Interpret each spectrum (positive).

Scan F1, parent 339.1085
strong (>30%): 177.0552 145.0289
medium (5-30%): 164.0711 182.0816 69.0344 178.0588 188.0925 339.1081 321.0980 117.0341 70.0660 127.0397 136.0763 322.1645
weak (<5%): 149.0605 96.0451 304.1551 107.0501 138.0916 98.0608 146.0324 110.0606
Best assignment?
[M+H-H2O]+ of C16H20O9; probably Feruloyl Hexoside, COc1cc(C=CC(=O)OC2OC(CO)C(O)C(O)C2O)ccc1O or a near isomer. Likely class: Cinnamic acids and derivatives. It comes off at 6.1 min.
Peaks:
  69.0344: C4H5O+
  107.0501: C7H7O+
  117.0341: C8H5O+
  127.0397: C6H7O3+
  145.0289: C9H5O2+
  149.0605: C9H9O2+
  177.0552: C10H9O3+
  321.0980: C16H17O7+
  339.1081: C16H19O8+ precursor

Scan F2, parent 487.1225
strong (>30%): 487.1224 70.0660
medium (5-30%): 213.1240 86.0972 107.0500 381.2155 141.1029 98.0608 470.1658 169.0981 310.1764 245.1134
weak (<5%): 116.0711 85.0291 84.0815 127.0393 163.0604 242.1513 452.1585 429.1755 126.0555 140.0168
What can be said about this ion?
By mass alone: 169.0981 C8H13N2O2+, 141.1029 C7H13N2O+, 127.0393 C6H7O3+, 126.0555 C6H8NO2+, 116.0711 C5H10NO2+, 107.0500 C7H7O+, 98.0608 C5H8NO+, 86.0972 C5H12N+, 85.0291 C4H5O2+, 84.0815 C5H10N+. Possible markers: 86.0972 (leucine or isoleucine immonium). It comes off at 6.0 min.

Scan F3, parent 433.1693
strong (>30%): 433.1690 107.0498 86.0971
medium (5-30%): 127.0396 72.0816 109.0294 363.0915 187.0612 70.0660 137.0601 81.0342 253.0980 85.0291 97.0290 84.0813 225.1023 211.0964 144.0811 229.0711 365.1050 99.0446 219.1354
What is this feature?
By mass alone: 144.0811 C10H10N+, 127.0396 C6H7O3+, 109.0294 C6H5O2+, 107.0498 C7H7O+, 99.0446 C5H7O2+, 97.0290 C5H5O2+, 86.0971 C5H12N+, 85.0291 C4H5O2+, 84.0813 C5H10N+, 81.0342 C5H5O+, 72.0816 C4H10N+, 70.0660 C4H8N+. Possible markers: 86.0971 (leucine or isoleucine immonium), 84.0813 (lysine or pipecolate immonium), 70.0660 (proline immonium). It comes off at 6.0 min.

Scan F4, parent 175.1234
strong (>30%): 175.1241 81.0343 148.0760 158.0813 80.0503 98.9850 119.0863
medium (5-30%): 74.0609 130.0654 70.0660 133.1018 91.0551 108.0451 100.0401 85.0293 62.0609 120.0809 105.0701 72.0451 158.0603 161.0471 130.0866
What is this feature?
Tentative composition C11H15N2+. It comes off at 5.9 min.

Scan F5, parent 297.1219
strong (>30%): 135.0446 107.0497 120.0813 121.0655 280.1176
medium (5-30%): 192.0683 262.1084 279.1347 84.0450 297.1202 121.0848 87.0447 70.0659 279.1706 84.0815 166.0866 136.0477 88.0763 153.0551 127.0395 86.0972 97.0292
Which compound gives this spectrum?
C12H22KN2O4+; most likely C12H22N2O4 as [M+K]+. No structure assigned. Likely class: Carboxylic acids and derivatives. Another ion of the same compound would help confirm this. It comes off at 6.0 min.
Peaks:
  70.0659: C4H8N+
  84.0450: C4H6NO+
  84.0815: C5H10N+
  86.0972: C5H12N+
  87.0447: C4H7O2+
  88.0763: C4H10NO+
  97.0292: C5H5O2+
  107.0497: C7H7O+
  120.0813: C8H10N+
  121.0655: C8H9O+
  127.0395: C6H7O3+
  135.0446: C8H7O2+
  153.0551: C8H9O3+
  166.0866: C9H12NO2+
  262.1084: C12H19KN2O2+•
  297.1202: C12H22KN2O4+ precursor

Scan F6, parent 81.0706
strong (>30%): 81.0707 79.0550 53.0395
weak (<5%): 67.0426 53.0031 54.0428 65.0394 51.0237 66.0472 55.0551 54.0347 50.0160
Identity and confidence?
Neutral losses: C2H4 to 53.0395. By mass alone: 79.0550 C6H7+, 65.0394 C5H5+. It comes off at 6.1 min.

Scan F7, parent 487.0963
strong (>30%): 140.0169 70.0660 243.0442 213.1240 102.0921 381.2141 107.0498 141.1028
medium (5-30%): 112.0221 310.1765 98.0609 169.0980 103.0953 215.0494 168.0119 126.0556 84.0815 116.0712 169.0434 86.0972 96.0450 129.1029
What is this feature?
By mass alone: 169.0980 C8H13N2O2+, 141.1028 C7H13N2O+, 129.1029 C6H13N2O+, 126.0556 C6H8NO2+, 116.0712 C5H10NO2+, 107.0498 C7H7O+, 102.0921 C5H12NO+, 98.0609 C5H8NO+, 96.0450 C5H6NO+, 86.0972 C5H12N+, 84.0815 C5H10N+, 70.0660 C4H8N+. Possible markers: 86.0972 (leucine or isoleucine immonium), 84.0815 (lysine or pipecolate immonium), 70.0660 (proline immonium). Candidate ion formulas, none certain: C26H19N2O6S+, score 0.27. It comes off at 6.0 min.

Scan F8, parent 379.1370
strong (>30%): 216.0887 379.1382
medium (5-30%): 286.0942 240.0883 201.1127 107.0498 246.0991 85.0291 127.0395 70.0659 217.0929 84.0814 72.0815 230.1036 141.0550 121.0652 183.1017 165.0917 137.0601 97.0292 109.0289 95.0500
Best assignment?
C15H19N6O6+; most likely C15H18N6O6 as [M+H]+. No structure assigned. A better scan would help confirm this. It comes off at 6.0 min.
Possible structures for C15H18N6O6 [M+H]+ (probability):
  COC(=O)NC(C(=O)O)C(O)Cc1c(C)nc2n(C)c3nc[nH]c3c(=O)n12 (in silico) 0.18
  not listed 0.82
Peaks:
  70.0659: C4H8N+
  72.0815: C4H10N+
  84.0814: C5H10N+
  85.0291: C4H5O2+
  95.0500: C6H7O+
  97.0292: C5H5O2+
  107.0498: C7H7O+
  109.0289: C6H5O2+
  121.0652: C8H9O+
  127.0395: C6H7O3+
  137.0601: C8H9O2+
  141.0550: C7H9O3+
  165.0917: C10H13O2+
  183.1017: C10H15O3+
  230.1036: C10H16NO5+
  286.0942: C13H12N5O3+
  379.1382: C15H19N6O6+ precursor

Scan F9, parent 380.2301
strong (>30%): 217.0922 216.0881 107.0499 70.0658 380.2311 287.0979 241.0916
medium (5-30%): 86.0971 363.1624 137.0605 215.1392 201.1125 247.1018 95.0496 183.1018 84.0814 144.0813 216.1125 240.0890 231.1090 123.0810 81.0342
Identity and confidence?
By mass alone: 144.0813 C10H10N+, 137.0605 C8H9O2+, 123.0810 C8H11O+, 107.0499 C7H7O+, 95.0496 C6H7O+, 86.0971 C5H12N+, 84.0814 C5H10N+, 81.0342 C5H5O+, 70.0658 C4H8N+. Possible markers: 86.0971 (leucine or isoleucine immonium), 70.0658 (proline immonium). It comes off at 5.9 min.

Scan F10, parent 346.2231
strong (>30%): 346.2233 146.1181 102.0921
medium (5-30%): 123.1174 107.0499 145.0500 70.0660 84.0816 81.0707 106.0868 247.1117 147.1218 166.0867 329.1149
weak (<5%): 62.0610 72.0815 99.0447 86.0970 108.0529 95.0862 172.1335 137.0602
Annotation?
Tentative composition C17H32NO6+. This spectrum alone may not be enough to confirm it. It comes off at 5.9 min.
Possible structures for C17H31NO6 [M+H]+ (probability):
  CC1(C)CC(O)CC(C)(C)N1CCOC(=O)CCC(=O)OCCO (in silico) 0.10
  COC(=O)CC(OCCN1C(C)(C)CC(O)CC1(C)C)C(=O)OC 0.08
  not listed 0.82
Peaks:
  62.0610: C2H8NO+
  70.0660: C4H8N+
  72.0815: C4H10N+
  81.0707: C6H9+
  84.0816: C5H10N+
  86.0970: C5H12N+
  95.0862: C7H11+
  99.0447: C5H7O2+
  102.0921: C5H12NO+
  106.0868: C4H12NO2+
  107.0499: C7H7O+
  123.1174: C9H15+
  137.0602: C8H9O2+
  145.0500: C6H9O4+
  146.1181: C7H16NO2+
  166.0867: C9H12NO2+
  172.1335: C9H18NO2+
  346.2233: C17H32NO6+ precursor

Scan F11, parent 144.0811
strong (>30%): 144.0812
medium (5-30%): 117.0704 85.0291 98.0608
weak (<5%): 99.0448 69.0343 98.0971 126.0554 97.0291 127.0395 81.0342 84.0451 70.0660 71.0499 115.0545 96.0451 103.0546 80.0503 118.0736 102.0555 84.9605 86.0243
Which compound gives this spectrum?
Tentative composition C10H10N+. It comes off at 6.0 min.

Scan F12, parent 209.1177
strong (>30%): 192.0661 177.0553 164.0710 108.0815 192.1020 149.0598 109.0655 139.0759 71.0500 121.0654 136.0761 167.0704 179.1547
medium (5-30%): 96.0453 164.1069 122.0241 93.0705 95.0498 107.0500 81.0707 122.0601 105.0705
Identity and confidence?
Ion formula C12H17O3+; adduct and structure open. It comes off at 6.0 min.

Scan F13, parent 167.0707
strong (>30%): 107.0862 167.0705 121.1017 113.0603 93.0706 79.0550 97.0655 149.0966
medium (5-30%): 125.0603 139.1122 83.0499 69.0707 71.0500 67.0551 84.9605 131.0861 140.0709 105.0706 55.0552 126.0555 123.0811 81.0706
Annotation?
Ion formula C9H11O3+; adduct and structure open. A better scan would help confirm this. It comes off at 6.1 min.
Peaks:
  55.0552: C4H7+
  67.0551: C5H7+
  69.0707: C5H9+
  71.0500: C4H7O+
  79.0550: C6H7+
  81.0706: C6H9+
  83.0499: C5H7O+
  93.0706: C7H9+
  97.0655: C6H9O+
  105.0706: C8H9+
  113.0603: C6H9O2+
  123.0811: C8H11O+
  125.0603: C7H9O2+
  167.0705: C9H11O3+ precursor

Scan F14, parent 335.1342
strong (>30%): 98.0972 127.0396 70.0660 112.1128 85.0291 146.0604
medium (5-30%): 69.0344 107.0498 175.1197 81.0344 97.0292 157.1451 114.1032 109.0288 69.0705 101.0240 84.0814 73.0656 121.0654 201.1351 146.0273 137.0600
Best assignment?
By mass alone: 157.1451 C7H17N4+, 146.0604 C9H8NO+, 127.0396 C6H7O3+, 121.0654 C8H9O+, 114.1032 C5H12N3+, 112.1128 C7H14N+, 109.0288 C6H5O2+, 107.0498 C7H7O+, 101.0240 C4H5O3+, 98.0972 C6H12N+, 97.0292 C5H5O2+, 85.0291 C4H5O2+, 84.0814 C5H10N+, 81.0344 C5H5O+, 73.0656 C4H9O+, 69.0705 C5H9+, 69.0344 C4H5O+. Possible markers: 84.0814 (lysine or pipecolate immonium). It comes off at 6.0 min.

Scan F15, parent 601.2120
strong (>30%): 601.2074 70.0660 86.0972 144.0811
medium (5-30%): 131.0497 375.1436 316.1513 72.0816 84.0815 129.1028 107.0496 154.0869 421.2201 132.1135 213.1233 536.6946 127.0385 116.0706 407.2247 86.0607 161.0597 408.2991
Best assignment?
By mass alone: 154.0869 C8H12NO2+, 144.0811 C10H10N+, 132.1135 C5H14N3O+, 129.1028 C6H13N2O+, 107.0496 C7H7O+, 86.0972 C5H12N+, 86.0607 C4H8NO+, 84.0815 C5H10N+, 72.0816 C4H10N+, 70.0660 C4H8N+. Possible markers: 86.0972 (leucine or isoleucine immonium), 84.0815 (lysine or pipecolate immonium), 70.0660 (proline immonium). It comes off at 6.1 min.

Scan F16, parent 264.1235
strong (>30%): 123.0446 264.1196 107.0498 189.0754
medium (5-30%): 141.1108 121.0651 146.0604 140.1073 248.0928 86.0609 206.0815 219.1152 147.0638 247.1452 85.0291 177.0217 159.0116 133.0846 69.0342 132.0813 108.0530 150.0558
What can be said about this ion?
Tentative composition C14H18NO4+. It comes off at 6.0 min.
Peaks:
  69.0342: C4H5O+
  85.0291: C4H5O2+
  86.0609: C4H8NO+
  107.0498: C7H7O+
  121.0651: C8H9O+
  123.0446: C7H7O2+
  132.0813: C9H10N+
  140.1073: C8H14NO+
  146.0604: C9H8NO+
  150.0558: C8H8NO2+
  206.0815: C11H12NO3+
  248.0928: C13H14NO4+

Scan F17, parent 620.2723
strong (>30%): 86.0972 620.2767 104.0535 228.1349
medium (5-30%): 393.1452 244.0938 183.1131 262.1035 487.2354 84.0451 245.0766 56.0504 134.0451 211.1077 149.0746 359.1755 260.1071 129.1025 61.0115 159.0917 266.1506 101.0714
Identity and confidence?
By mass alone: 129.1025 C6H13N2O+, 101.0714 C4H9N2O+, 86.0972 C5H12N+, 84.0451 C4H6NO+. Possible markers: 86.0972 (leucine or isoleucine immonium), 84.0451 (glutamate or glutamine fragment). It comes off at 6.0 min.

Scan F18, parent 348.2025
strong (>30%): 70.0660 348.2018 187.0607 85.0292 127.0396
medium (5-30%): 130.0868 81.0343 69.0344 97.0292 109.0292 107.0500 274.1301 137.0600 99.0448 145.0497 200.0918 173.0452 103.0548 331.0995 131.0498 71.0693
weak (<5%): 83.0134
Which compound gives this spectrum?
Tentative composition C16H30NO7+. It comes off at 6.1 min.
Peaks:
  69.0344: C4H5O+
  70.0660: C4H8N+
  81.0343: C5H5O+
  83.0134: C4H3O2+
  85.0292: C4H5O2+
  97.0292: C5H5O2+
  99.0448: C5H7O2+
  103.0548: C8H7+
  107.0500: C7H7O+
  109.0292: C6H5O2+
  127.0396: C6H7O3+
  130.0868: C6H12NO2+
  131.0498: C9H7O+
  137.0600: C8H9O2+
  145.0497: C6H9O4+
  173.0452: C7H9O5+
  187.0607: C8H11O5+
  200.0918: C9H14NO4+
  274.1301: C12H20NO6+
  348.2018: C16H30NO7+ precursor

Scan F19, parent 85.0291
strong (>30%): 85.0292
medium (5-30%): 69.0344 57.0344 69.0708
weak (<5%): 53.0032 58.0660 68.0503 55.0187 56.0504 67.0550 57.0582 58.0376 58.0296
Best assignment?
Tentative composition C4H5O2+. It comes off at 5.9 min.

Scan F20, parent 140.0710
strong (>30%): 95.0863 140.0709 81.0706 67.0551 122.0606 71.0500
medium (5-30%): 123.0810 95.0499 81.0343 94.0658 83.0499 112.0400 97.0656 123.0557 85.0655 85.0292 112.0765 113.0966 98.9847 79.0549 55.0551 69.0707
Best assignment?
Ion formula C7H10NO2+; adduct and structure open. It comes off at 6.1 min.
Peaks:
  55.0551: C4H7+
  67.0551: C5H7+
  69.0707: C5H9+
  71.0500: C4H7O+
  79.0549: C6H7+
  81.0343: C5H5O+
  81.0706: C6H9+
  83.0499: C5H7O+
  85.0292: C4H5O2+
  85.0655: C5H9O+
  94.0658: C6H8N+
  95.0499: C6H7O+
  97.0656: C6H9O+
  112.0400: C5H6NO2+
  112.0765: C6H10NO+
  122.0606: C7H8NO+
  140.0709: C7H10NO2+ precursor

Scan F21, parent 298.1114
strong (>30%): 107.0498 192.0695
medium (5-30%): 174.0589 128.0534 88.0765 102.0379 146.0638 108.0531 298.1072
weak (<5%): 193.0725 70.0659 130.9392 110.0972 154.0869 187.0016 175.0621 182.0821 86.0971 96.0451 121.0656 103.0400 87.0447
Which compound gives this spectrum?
Tentative composition C14H20NO4S+. It comes off at 6.0 min.
Peaks:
  70.0659: C4H8N+
  88.0765: C4H10NO+
  102.0379: C4H8NS+
  107.0498: C7H7O+
  128.0534: C6H10NS+
  146.0638: C6H12NOS+
  174.0589: C7H12NO2S+
  192.0695: C7H14NO3S+

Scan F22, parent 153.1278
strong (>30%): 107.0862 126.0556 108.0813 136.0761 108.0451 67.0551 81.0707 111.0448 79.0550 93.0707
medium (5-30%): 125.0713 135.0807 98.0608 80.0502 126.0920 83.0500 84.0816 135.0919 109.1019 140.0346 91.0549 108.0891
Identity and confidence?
Neutral losses: C2H6O to 107.0862. By mass alone: 109.1019 C8H13+, 108.0813 C7H10N+, 107.0862 C8H11+, 93.0707 C7H9+, 84.0816 C5H10N+, 83.0500 C5H7O+, 81.0707 C6H9+, 80.0502 C5H6N+, 79.0550 C6H7+. Possible markers: 84.0816 (lysine or pipecolate immonium). It comes off at 6.0 min.

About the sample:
Species: Cyrtopodium glutiniferum
Mass spectrometer: Q Exactive Plus
Preparation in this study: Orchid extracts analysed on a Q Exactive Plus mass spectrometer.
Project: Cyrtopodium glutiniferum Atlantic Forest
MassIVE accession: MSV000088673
